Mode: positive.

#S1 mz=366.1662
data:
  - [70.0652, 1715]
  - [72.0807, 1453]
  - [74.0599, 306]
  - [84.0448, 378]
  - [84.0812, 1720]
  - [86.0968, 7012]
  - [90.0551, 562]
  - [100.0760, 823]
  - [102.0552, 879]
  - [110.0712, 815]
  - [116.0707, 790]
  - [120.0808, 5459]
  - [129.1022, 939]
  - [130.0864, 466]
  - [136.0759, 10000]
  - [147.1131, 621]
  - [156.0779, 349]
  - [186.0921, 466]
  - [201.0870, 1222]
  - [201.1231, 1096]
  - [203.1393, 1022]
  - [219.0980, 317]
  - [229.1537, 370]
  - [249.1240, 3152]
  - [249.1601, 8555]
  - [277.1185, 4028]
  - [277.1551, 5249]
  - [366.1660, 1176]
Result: Assigned ions: 277.1551 C15H21N2O3+, 277.1185 C14H17N2O4+, 249.1601 C14H21N2O2+, 136.0759 C8H10NO+, 120.0808 C8H10N+, 86.0968 C5H12N+. Tentatively Phe-Ala-Glu, CC(NC(=O)C(N)Cc1ccccc1)C(=O)NC(CCC(=O)O)C(=O)O or a related isomer (C17H23N3O6, [M+H]+). Estimated probability 0.51. The spectrum may be mixed. Observed at 5.4 min. CE 30.

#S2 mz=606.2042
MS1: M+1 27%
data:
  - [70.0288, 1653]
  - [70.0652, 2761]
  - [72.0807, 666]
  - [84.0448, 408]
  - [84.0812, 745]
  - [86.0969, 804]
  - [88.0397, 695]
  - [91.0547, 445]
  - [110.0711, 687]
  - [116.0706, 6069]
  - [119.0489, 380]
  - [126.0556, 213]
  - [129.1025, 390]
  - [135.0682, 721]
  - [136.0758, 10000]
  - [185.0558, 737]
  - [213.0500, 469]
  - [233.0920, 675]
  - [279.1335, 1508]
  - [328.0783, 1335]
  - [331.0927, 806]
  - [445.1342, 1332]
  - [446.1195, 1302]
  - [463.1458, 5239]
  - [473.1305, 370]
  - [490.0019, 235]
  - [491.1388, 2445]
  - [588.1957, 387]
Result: Best ion formula, uncertain: C26H32N5O12+. This ion alone may not settle the call. Estimated probability 0.79. Observed at 5.4 min. CE 30.

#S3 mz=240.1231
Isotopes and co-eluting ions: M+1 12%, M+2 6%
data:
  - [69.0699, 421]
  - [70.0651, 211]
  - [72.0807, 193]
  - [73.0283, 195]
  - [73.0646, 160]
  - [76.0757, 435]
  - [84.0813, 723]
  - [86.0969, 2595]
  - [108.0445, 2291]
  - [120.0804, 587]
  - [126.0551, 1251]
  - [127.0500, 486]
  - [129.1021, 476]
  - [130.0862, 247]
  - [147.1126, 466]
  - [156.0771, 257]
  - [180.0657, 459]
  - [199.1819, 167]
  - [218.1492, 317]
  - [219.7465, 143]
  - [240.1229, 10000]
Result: Main product ions: 126.0551 C6H8NO2+, 108.0445 C6H6NO+, 86.0969 C5H12N+, 84.0813 C5H10N+. Best ion formula, uncertain: C12H18NO4+. Estimated probability 0.89. Observed at 5.4 min. CE 30.

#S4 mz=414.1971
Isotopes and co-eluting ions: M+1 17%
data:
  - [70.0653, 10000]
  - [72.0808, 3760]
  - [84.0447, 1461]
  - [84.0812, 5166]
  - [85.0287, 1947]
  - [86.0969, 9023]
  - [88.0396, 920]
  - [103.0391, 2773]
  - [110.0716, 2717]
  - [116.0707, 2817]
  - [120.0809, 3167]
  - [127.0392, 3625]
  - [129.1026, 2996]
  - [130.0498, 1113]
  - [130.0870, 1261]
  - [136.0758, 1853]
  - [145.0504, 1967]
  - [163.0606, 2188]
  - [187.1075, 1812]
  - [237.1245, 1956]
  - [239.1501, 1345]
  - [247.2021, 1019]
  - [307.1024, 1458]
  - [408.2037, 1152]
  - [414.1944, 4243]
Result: Low-mass fragments fit 129.1026 C6H13N2O+, 127.0392 C6H7O3+, 120.0809 C8H10N+, 116.0707 C5H10NO2+, 86.0969 C5H12N+, 84.0812 C5H10N+, 72.0808 C4H10N+, 70.0653 C4H8N+. Observed at 5.4 min. CE 30.

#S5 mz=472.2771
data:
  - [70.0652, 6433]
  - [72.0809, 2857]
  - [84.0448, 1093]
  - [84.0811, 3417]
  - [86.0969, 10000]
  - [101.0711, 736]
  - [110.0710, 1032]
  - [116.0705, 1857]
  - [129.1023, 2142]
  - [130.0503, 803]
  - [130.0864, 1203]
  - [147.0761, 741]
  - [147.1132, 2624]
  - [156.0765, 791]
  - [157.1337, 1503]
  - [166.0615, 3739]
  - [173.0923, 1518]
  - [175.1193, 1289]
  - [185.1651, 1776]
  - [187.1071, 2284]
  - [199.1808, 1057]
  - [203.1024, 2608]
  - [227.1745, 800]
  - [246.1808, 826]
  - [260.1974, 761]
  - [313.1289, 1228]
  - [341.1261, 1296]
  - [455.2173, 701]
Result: C21H38N5O7+; most likely C21H37N5O7 as [M+H]+. No structure assigned. This scan alone may not settle the call. Estimated probability 0.87. The spectrum may be mixed. Observed at 5.4 min. CE 30.

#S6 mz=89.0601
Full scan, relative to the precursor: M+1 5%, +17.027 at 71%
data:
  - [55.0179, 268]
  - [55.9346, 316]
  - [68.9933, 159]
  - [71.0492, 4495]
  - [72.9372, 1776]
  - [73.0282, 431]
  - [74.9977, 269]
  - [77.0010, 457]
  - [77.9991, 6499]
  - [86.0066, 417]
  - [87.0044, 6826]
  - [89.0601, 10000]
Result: Mass differences fit H2O to 71.0492. Low-mass fragments fit 73.0282 C3H5O2+, 71.0492 C4H7O+. Observed at 5.4 min. CE 30.

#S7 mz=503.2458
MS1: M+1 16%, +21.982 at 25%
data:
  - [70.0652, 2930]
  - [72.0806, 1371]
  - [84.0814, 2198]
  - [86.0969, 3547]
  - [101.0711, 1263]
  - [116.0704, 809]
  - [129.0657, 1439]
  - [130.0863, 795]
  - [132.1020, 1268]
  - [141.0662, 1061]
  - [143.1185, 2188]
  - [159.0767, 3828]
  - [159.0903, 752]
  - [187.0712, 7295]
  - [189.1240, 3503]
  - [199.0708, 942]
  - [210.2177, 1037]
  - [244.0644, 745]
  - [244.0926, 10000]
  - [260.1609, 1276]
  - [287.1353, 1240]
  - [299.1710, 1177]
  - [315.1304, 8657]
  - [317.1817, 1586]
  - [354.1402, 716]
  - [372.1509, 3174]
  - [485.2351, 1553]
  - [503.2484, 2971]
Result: Mass differences fit H2O to 485.2351. C20H35N6O9+; most likely C20H34N6O9 as [M+H]+. No structure assigned. Estimated probability 0.76. Observed at 5.4 min. CE 30.

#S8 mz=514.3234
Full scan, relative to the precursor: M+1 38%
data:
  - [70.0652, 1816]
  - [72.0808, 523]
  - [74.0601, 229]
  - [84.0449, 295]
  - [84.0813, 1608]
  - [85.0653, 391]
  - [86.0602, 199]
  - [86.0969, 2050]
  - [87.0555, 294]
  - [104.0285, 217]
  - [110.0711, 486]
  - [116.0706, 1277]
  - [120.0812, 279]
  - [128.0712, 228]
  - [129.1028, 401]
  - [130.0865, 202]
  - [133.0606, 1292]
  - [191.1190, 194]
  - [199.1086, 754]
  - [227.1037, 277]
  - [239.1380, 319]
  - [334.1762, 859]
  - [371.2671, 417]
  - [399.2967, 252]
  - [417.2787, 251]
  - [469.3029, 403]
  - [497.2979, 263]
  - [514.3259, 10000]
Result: Mass differences fit NH3 to 497.2979, CH3NO to 469.3029. Low-mass fragments fit 129.1028 C6H13N2O+, 116.0706 C5H10NO2+, 110.0711 C5H8N3+, 86.0969 C5H12N+, 85.0653 C5H9O+, 84.0813 C5H10N+, 72.0808 C4H10N+, 70.0652 C4H8N+. Observed at 5.4 min. CE 30.

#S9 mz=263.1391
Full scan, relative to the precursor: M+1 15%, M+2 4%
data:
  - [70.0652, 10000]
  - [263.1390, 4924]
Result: Best ion formula, uncertain: C14H19N2O3+. Estimated probability 0.89. Observed at 5.4 min. CE 30.
Candidates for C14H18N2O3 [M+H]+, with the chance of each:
- Prolylyphenylalanine, O=C(O)C(Cc1ccccc1)NC(=O)C1CCCN1 (47%)
- other (53%)

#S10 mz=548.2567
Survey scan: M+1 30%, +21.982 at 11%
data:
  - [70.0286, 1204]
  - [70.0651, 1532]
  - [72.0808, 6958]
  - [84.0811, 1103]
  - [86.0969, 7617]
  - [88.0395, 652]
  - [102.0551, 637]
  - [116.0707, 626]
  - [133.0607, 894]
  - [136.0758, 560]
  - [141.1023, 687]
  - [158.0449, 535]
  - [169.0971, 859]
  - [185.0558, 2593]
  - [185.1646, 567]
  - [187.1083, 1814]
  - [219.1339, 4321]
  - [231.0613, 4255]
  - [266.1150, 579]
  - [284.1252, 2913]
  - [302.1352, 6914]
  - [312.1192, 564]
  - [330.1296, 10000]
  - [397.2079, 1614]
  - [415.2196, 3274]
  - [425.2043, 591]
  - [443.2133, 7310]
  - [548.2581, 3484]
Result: Low-mass fragments fit 169.0971 C8H13N2O2+, 141.1023 C7H13N2O+, 88.0395 C3H6NO2+, 86.0969 C5H12N+, 84.0811 C5H10N+, 72.0808 C4H10N+, 70.0651 C4H8N+, 70.0286 C3H4NO+. Observed at 5.4 min. CE 30.

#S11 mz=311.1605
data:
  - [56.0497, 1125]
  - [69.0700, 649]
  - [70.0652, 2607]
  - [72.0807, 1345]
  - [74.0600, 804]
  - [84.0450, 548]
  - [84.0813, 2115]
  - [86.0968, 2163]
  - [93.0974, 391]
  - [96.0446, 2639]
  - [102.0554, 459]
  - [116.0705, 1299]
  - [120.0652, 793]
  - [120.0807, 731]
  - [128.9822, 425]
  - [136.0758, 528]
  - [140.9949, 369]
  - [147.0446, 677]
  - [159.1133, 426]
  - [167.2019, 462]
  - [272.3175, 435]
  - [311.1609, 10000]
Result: Low-mass fragments fit 116.0705 C5H10NO2+, 96.0446 C5H6NO+, 86.0968 C5H12N+, 84.0813 C5H10N+, 74.0600 C3H8NO+, 72.0807 C4H10N+, 70.0652 C4H8N+, 56.0497 C3H6N+. Ranked ion formulas (unconfirmed): C15H23N2O5+ (90% of fragment height). If right, neutral C15H22N2O5, [M+H]+. Observed at 5.4 min. CE 30.

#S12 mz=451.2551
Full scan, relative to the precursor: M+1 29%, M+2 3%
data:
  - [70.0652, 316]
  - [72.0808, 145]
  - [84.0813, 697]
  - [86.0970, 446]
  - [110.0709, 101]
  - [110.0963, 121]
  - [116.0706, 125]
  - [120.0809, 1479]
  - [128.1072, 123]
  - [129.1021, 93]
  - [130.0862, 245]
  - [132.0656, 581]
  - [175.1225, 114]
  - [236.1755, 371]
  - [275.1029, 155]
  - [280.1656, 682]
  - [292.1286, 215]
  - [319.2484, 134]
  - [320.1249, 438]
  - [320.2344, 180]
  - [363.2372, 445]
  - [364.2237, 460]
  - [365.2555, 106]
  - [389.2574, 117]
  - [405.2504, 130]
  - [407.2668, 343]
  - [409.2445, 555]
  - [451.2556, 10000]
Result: Mass differences fit C2H2O to 409.2445. Fragment formulas: 280.1656 C14H22N3O3+, 132.0656 C5H10NO3+, 120.0809 C8H10N+, 84.0813 C5H10N+. Best ion formula, uncertain: C22H35N4O6+. Estimated probability 0.80. Observed at 5.5 min. CE 30.

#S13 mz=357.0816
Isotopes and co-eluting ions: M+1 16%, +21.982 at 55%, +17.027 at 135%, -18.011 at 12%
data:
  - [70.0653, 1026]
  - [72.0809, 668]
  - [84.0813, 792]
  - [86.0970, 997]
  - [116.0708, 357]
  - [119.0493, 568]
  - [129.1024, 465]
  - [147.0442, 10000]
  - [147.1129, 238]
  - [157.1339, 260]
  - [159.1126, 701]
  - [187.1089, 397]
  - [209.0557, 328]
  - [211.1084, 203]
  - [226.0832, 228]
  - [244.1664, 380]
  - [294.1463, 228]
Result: Low-mass fragments fit 86.0970 C5H12N+, 84.0813 C5H10N+, 72.0809 C4H10N+, 70.0653 C4H8N+. Observed at 5.5 min. CE 30.

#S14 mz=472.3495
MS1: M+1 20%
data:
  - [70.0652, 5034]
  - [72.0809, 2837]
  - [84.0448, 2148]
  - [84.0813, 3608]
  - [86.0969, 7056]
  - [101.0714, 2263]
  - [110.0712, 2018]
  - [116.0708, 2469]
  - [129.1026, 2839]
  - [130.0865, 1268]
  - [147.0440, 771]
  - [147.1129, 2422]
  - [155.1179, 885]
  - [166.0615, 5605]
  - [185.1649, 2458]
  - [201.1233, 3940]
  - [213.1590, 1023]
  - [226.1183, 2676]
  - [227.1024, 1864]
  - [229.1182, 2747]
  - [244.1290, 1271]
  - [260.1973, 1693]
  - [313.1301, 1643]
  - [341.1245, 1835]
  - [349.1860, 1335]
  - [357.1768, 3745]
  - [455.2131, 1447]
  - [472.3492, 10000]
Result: C23H46N5O5+; most likely C23H45N5O5 as [M+H]+. No structure assigned. Estimated probability 0.75. Observed at 5.5 min. CE 30.
Candidates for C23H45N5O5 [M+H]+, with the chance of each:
- CC(C)CC(N)C(=O)NC(CC(C)C)C(=O)NC(C(=O)NC(CCCCN)C(=O)O)C(C)C (15%)
- other (85%)

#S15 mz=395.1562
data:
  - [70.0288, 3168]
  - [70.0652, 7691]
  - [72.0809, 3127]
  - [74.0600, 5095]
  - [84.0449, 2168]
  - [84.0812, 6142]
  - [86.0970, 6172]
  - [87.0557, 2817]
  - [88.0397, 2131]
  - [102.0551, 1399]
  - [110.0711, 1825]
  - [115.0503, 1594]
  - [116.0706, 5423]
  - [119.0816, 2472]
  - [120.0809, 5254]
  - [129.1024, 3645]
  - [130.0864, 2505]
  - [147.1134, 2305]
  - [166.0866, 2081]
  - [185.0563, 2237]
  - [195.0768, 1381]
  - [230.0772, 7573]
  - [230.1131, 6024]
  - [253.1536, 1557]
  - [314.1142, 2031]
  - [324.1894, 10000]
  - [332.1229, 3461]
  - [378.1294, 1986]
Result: Low-mass fragments fit 129.1024 C6H13N2O+, 120.0809 C8H10N+, 116.0706 C5H10NO2+, 86.0970 C5H12N+, 84.0812 C5H10N+, 74.0600 C3H8NO+, 70.0652 C4H8N+, 70.0288 C3H4NO+. The spectrum may be mixed. Observed at 5.5 min. CE 30.

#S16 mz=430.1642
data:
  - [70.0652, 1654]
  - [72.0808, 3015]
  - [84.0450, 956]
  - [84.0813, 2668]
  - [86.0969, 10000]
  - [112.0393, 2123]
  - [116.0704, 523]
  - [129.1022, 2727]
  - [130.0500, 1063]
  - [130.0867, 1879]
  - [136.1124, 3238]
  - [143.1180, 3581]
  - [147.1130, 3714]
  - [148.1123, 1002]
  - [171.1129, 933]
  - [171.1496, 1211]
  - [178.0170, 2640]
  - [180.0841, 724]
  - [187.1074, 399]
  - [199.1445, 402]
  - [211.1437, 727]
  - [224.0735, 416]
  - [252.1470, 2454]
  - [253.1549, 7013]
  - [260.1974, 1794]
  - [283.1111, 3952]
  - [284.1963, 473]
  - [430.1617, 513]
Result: Low-mass fragments fit 147.1130 C6H15N2O2+, 143.1180 C7H15N2O+, 136.1124 C9H14N+, 129.1022 C6H13N2O+, 112.0393 C5H6NO2+, 86.0969 C5H12N+, 84.0813 C5H10N+, 72.0808 C4H10N+. Ranked ion formulas (unconfirmed): C18H28N3O7S+ (97% of fragment height). The spectrum may be mixed. Observed at 5.5 min. CE 30.

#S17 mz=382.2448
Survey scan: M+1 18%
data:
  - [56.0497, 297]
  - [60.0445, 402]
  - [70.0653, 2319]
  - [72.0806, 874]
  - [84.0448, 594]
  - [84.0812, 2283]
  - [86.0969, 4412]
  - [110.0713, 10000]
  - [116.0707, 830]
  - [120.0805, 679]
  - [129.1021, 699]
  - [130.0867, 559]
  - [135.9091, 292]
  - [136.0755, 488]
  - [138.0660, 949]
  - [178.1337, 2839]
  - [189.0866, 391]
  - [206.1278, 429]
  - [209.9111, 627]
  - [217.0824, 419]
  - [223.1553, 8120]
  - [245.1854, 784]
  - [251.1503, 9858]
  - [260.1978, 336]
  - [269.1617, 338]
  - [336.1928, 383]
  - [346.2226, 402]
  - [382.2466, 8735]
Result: Fragment formulas: 251.1503 C12H19N4O2+, 223.1553 C11H19N4O+, 110.0713 C5H8N3+, 86.0969 C5H12N+. Tentatively CCC(C)C(NC(=O)C(Cc1cnc[nH]1)NC(=O)C(N)CC(C)C)C(=O)O or a related isomer (C18H31N5O4, [M+H]+). Estimated probability 0.52. Observed at 5.5 min. CE 30.

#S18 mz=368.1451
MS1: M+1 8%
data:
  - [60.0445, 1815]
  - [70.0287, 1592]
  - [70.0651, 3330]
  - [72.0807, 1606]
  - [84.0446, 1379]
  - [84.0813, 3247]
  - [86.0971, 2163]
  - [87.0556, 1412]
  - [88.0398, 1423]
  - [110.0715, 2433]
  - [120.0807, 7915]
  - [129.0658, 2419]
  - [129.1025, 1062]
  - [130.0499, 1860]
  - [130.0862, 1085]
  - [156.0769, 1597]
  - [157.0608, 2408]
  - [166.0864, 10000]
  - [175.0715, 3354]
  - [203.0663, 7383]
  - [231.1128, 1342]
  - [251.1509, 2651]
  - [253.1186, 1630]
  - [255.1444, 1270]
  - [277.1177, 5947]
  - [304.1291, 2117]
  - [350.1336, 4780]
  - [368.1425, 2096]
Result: Mass differences fit CH2O2 + H2O to 304.1291. Peaks explained: 203.0663 C7H11N2O5+, 166.0864 C9H12NO2+, 120.0807 C8H10N+. Tentatively Ser-Asp-Phe, NC(CO)C(=O)NC(CC(=O)O)C(=O)NC(Cc1ccccc1)C(=O)O or a related isomer (C16H21N3O7, [M+H]+). Estimated probability 0.52. Observed at 5.5 min. CE 30.

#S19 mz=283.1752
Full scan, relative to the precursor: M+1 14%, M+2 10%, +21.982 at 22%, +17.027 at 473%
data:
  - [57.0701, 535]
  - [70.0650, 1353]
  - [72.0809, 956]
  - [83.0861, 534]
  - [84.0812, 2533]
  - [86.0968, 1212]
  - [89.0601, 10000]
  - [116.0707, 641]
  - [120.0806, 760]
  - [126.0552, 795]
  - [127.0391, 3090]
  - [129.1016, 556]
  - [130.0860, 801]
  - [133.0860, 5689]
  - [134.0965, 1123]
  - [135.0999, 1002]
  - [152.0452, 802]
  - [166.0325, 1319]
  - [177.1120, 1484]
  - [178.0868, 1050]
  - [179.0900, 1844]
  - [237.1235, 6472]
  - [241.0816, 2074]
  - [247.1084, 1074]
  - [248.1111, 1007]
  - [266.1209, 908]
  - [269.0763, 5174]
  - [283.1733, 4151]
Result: Low-mass fragments fit 152.0452 C6H6N3O2+, 134.0965 C9H12N+, 133.0860 C6H13O3+, 89.0601 C4H9O2+, 86.0968 C5H12N+, 84.0812 C5H10N+, 72.0809 C4H10N+, 70.0650 C4H8N+. Observed at 5.5 min. CE 30.

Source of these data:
Acquired on: Thermo Q Exactive Orbitrap
Study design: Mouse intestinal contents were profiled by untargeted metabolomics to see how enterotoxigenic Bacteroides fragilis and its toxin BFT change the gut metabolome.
Run type: pooled QC
This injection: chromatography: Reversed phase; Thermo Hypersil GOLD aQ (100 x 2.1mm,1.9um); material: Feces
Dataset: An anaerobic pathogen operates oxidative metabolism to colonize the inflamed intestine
